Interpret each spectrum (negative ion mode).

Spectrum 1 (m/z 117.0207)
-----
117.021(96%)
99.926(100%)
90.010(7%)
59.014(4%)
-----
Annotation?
Reads as inorganic or metal-containing ion. A better scan would help confirm this. Confidence 0.78. The spectrum may be mixed. RT 423 s. Energy setting: 40.

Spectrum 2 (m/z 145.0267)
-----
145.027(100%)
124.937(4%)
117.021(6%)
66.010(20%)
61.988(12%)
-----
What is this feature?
Ion formula probably C5HN6-. A better scan would help confirm this. RT 423 s. Energy setting: 40.

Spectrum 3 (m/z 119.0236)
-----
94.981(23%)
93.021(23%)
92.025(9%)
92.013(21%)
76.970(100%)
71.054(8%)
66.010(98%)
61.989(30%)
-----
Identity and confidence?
No confident match or formula. The spectrum may be mixed. RT 422 s. Energy setting: 40.

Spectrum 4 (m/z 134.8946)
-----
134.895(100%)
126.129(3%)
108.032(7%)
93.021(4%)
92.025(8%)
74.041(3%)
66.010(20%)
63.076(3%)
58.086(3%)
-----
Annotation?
Unassigned. The spectrum may be mixed. RT 419 s. Energy setting: 40.

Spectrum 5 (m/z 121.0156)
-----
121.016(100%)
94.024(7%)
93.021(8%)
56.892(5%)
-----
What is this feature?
Ion formula probably C4HN4O-. A better scan would help confirm this. The spectrum may be mixed. RT 421 s. Energy setting: 40.

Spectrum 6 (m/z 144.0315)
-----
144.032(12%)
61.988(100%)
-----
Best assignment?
Ion formula probably C6H2N5-. Much of the strong signal is not assigned to this ion. The spectrum may be mixed. RT 419 s. Energy setting: 40.

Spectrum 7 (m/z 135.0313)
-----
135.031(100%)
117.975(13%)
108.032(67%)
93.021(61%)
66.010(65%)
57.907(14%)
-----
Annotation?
The ion is C5H3N4O-. Confidence 1.00. The spectrum may be mixed. RT 422 s. Energy setting: 10.

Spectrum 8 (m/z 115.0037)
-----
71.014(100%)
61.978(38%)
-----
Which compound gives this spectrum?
Tentatively Fumaric acid, O=C(O)C=CC(=O)O (C4H4O4, [M-H]-). A better scan would help confirm this. Confidence 0.62. The spectrum may be mixed. RT 420 s. Energy setting: 10.
Structure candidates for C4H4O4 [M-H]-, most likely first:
Fumaric acid, O=C(O)C=CC(=O)O (62%)
something else (38%)
Peaks:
71.014 = C3H3O2- (CO2 lost)

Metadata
Mass spectrometer: Thermo Orbitrap Exploris 120
Method: QC scan range m/z 70-160
Run type: pooled QC
Sample: chromatography: HILIC; Atlantis Premier BEH Z-HILIC Column (2.1 × 100 mm, 1.7 μm); material: Colon
Dataset: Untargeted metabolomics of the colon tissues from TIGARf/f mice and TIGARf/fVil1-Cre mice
